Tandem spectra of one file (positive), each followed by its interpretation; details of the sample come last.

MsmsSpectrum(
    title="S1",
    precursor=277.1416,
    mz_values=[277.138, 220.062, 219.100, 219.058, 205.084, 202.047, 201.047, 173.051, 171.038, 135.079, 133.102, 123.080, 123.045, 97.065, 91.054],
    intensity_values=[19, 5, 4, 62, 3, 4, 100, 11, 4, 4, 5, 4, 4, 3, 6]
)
Ion formula C14H22NaO4+; adduct and structure open. Another ion of the same compound would help confirm this. Some main peaks are unassigned, so the spectrum may be mixed. Retention time: 322 s.

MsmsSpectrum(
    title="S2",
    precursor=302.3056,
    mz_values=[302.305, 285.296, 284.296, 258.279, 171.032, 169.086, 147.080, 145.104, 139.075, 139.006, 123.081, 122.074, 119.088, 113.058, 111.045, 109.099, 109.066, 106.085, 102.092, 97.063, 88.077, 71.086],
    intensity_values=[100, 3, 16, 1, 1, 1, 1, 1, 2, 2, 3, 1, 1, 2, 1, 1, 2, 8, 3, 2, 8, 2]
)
Ion formula C18H40NO2+; adduct and structure open. Estimated probability 0.99. Retention time: 369 s.
Peaks:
  71.086: C5H11+
  88.077: C4H10NO+
  97.063: C6H9O+
  102.092: C5H12NO+
  106.085: C4H12NO2+ loss of C14H28
  258.279: C16H36NO+ loss of C2H4O
  284.296: C18H38NO+ loss of H2O
  302.305: precursor
Ranked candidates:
  30% stearic acid, CCCCCCCCCCCCCCCCCC(=O)O as [M+NH4]+
  6% 2,2'-(Tetradecylimino)diethanol, CCCCCCCCCCCCCCN(CCO)CCO as [M+H]+
  64% other

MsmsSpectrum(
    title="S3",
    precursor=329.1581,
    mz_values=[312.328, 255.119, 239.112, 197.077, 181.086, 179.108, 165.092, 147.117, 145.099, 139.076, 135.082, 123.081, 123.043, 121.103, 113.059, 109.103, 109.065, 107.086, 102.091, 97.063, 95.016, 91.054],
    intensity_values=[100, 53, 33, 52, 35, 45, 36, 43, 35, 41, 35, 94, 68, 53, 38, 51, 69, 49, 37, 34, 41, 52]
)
Best ion formula, uncertain: C16H25O7+. Another ion of the same compound would help confirm this. Estimated probability 0.59. Retention time: 409 s.
Peaks:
  91.054: C7H7+
  97.063: C6H9O+
  107.086: C8H11+
  109.065: C7H9O+
  113.059: C6H9O2+
  135.082: C9H11O+ loss of C7H14O6
  139.076: C8H11O2+ loss of C8H14O5
  147.117: C11H15+ loss of C5H10O7
  165.092: C10H13O2+ loss of C6H12O5
  239.112: C9H19O7+ loss of C7H6

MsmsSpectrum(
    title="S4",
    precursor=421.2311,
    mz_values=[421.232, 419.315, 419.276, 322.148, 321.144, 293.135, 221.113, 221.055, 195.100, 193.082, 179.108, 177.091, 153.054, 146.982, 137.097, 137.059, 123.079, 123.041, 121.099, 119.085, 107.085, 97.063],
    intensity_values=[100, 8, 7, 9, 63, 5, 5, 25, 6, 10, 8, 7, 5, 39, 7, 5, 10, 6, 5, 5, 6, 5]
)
[M+Na]+ of C18H39O7P; best candidate, uncertain: Tri(butoxyethyl)phosphate, CCCCOCCOP(=O)(OCCOCCCC)OCCOCCCC. Likely class: Organic phosphoric acids and derivatives. Estimated probability 0.61. Retention time: 413 s.
Peaks:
  97.063: C4H10NaO+
  119.085: C9H11+
  146.982: C2H5NaO4P+
  153.054: C8H9O3+
  321.144: C12H27NaO6P+ loss of C6H12O
  421.232: precursor
Ranked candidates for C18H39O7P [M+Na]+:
  70% Tri(butoxyethyl)phosphate, CCCCOCCOP(=O)(OCCOCCCC)OCCOCCCC
  30% other

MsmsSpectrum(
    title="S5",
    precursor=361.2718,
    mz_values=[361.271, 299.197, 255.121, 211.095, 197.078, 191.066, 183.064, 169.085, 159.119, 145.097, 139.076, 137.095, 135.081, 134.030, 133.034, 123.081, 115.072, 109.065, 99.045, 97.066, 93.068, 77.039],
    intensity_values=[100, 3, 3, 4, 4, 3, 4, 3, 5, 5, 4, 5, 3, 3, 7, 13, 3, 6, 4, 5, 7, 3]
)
Ion formula C23H37O3+; adduct and structure open. May be an in-source fragment. Retention time: 442 s.

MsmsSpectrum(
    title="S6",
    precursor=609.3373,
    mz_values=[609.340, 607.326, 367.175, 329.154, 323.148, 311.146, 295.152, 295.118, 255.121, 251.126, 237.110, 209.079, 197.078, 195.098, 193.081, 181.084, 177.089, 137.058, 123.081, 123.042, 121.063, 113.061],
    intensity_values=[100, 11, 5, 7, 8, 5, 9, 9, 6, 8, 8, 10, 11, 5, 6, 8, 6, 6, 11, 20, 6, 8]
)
Fragments with one fitting formula: 113.061 C6H9O2+. No formula scored well. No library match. Retention time: 457 s.

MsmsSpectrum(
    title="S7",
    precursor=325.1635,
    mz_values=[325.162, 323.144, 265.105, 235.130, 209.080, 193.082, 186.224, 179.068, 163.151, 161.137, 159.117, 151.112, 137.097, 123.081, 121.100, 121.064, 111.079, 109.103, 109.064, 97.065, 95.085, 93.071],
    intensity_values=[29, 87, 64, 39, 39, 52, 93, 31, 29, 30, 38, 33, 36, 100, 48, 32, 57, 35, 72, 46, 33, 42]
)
Best ion formula, uncertain: C15H26NaO6+. This spectrum alone may not be enough to confirm it. Estimated probability 0.57. Retention time: 463 s.
Peaks:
  93.071: C7H9+
  95.085: C7H11+
  97.065: C6H9O+
  109.103: C8H13+
  151.112: C10H15O+ loss of C5H11NaO5
  159.117: C12H15+ loss of C3H11NaO6
  265.105: C12H18NaO5+ loss of C3H8O
  325.162: precursor

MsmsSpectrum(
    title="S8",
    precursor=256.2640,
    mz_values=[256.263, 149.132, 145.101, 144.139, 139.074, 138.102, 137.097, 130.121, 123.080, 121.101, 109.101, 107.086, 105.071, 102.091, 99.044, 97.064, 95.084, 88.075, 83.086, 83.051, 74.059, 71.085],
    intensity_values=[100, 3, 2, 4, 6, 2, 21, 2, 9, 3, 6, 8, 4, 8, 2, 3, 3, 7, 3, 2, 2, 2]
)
Ion formula C16H34NO+; adduct and structure open. Likely class: Fatty Acyls. Estimated probability 0.94. Retention time: 471 s.
Peaks:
  71.085: C5H11+ loss of C11H23NO
  74.059: C3H8NO+ loss of C13H26
  83.051: C5H7O+ loss of C11H27N
  83.086: C6H11+ loss of C10H23NO
  88.075: C4H10NO+ loss of C12H24
  95.084: C7H11+ loss of C9H23NO
  97.064: C6H9O+ loss of C10H25N
  102.091: C5H12NO+ loss of C11H22
  107.086: C8H11+ loss of C8H23NO
  109.101: C8H13+ loss of C8H21NO
  130.121: C7H16NO+ loss of C9H18
  144.139: C8H18NO+ loss of C8H16
  256.263: precursor

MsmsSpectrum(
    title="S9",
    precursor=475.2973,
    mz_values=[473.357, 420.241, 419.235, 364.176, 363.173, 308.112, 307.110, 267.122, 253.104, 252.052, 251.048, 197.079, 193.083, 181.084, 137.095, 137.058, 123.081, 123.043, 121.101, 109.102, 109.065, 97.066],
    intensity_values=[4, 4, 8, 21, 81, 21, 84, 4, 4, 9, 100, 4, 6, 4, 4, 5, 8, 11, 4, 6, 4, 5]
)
C28H44O4P+; most likely C28H43O4P as [M+H]+. No structure assigned. Likely class: Organic phosphoric acids and derivatives. Estimated probability 0.87. Retention time: 486 s.
Peaks:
  97.066: C6H9O+
  109.065: C7H9O+
  109.102: C8H13+
  307.110: C16H20O4P+ loss of C12H24
  363.173: C20H28O4P+ loss of C8H16
  419.235: C24H36O4P+ loss of C4H8
Ranked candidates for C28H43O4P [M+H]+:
  30% bis(2,4-ditert-butylphenyl) hydrogen phosphate, CC(C)(C)c1ccc(OP(=O)(O)Oc2ccc(C(C)(C)C)cc2C(C)(C)C)c(C(C)(C)C)c1
  7% bis(2,6-ditert-butylphenyl) hydrogen phosphate, CC(C)(C)c1cccc(C(C)(C)C)c1OP(=O)(O)Oc1c(C(C)(C)C)cccc1C(C)(C)C
  4% CC(C)(C)CC(C)(C)c1ccc(OP(=O)(O)Oc2ccc(C(C)(C)CC(C)(C)C)cc2)cc1
  3% bis(3,5-ditert-butylphenyl) hydrogen phosphate, CC(C)(C)c1cc(OP(=O)(O)Oc2cc(C(C)(C)C)cc(C(C)(C)C)c2)cc(C(C)(C)C)c1
  56% other

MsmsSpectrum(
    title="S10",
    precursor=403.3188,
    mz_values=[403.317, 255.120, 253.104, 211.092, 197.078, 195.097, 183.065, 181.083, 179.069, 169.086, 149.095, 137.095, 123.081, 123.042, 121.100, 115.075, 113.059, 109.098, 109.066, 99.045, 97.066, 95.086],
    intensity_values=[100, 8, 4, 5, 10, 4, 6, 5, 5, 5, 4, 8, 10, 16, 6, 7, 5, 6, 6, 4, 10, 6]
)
Fragments with one fitting formula: 109.066 C7H9O+, 95.086 C7H11+. No formula scored well. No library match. Retention time: 486 s.

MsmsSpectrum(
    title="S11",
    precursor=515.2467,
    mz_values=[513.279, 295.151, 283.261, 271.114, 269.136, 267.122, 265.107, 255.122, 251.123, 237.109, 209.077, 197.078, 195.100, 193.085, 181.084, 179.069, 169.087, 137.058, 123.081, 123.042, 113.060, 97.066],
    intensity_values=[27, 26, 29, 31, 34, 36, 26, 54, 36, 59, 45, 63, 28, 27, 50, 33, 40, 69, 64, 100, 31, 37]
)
Best ion formula, uncertain: C21H35N6O9+. This spectrum alone may not be enough to confirm it. Estimated probability 0.58. Retention time: 487 s.
Peaks:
  97.066: C6H9O+
  113.060: C6H9O2+
  169.087: C9H13O3+

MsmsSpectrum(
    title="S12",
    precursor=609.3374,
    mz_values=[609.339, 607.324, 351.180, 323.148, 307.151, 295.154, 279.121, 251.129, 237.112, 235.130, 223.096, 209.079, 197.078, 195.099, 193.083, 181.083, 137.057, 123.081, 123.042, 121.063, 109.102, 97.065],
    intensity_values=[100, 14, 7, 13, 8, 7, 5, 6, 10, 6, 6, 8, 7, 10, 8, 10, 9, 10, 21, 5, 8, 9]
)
Fragments with one fitting formula: 109.102 C8H13+. Tentative formulas, best first: C34H50NaO8+ (100% of fragment height). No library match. Retention time: 489 s.

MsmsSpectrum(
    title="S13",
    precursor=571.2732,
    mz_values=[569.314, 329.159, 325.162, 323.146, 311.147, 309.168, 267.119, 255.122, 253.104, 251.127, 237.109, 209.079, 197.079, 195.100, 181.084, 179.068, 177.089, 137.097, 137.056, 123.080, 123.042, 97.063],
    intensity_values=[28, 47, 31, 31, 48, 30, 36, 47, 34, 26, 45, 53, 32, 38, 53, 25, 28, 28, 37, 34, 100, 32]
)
Tentative formulas, best first: C26H44NaO12+ (96% of fragment height). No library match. Retention time: 504 s.

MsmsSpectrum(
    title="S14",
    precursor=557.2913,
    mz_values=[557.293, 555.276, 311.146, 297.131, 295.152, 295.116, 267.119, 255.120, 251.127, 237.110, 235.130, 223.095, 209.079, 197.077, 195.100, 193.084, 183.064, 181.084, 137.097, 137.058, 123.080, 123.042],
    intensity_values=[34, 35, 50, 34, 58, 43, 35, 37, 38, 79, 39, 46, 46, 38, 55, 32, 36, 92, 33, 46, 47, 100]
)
Tentative formulas, best first: C26H46NaO11+ (100% of fragment height). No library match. Retention time: 504 s.

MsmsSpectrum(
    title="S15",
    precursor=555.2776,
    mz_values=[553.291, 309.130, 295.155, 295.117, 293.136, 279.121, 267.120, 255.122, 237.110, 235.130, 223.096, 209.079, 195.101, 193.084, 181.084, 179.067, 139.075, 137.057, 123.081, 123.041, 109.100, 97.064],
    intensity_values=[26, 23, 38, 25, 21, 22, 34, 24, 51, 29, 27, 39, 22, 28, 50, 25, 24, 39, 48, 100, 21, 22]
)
Tentative formulas, best first: C26H44NaO11+ (96% of fragment height). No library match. Retention time: 510 s.

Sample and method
MS platform: maXis
Method: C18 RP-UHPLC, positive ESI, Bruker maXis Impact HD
Run type: blank
Study: feeding study
Tags: human, fecal, swab wash test
MassIVE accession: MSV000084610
